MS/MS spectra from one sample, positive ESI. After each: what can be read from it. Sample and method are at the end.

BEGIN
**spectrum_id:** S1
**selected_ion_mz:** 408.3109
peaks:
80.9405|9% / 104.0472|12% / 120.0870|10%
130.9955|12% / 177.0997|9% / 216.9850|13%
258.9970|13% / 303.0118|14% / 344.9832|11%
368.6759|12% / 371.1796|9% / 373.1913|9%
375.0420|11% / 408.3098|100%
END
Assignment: Tentative composition C22H43NNaO4+. This ion alone may not settle the call. RT = 289 s

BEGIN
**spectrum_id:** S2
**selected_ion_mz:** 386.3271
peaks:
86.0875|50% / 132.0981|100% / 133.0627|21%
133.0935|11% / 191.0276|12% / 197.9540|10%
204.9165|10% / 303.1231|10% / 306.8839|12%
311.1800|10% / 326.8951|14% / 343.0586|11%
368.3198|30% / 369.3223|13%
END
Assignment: Tentative composition C22H44NO4+. Some main peaks are unassigned, so the spectrum may be mixed. RT = 289 s

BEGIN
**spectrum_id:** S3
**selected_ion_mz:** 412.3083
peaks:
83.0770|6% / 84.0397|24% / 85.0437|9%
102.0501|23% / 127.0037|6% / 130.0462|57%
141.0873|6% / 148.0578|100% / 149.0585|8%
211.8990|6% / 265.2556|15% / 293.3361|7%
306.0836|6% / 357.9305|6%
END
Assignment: Tentative composition C23H42NO5+. Some main peaks are unassigned, so the spectrum may be mixed. RT = 335 s

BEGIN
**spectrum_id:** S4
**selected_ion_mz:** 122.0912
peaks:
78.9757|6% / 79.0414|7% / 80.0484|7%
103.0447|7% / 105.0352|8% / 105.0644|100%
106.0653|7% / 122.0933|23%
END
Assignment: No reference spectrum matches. No formula scored well. Neutral losses: NH3 to 105.0644. Small ions: 105.0644 C3H9N2O2+. RT = 654 s

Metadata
Species named by the depositors: Homo sapiens
MS platform: maXis
Medium: tryptic soy broth
Setting: aerobic
Method: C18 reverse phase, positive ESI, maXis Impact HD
Material: culture supernatant
Extract: SPE, 100% methanol elution
Strain: Pseudomonas sp. HPB0071
Dataset: HMP cultures full set
Tags: bacteria, cultures, gut
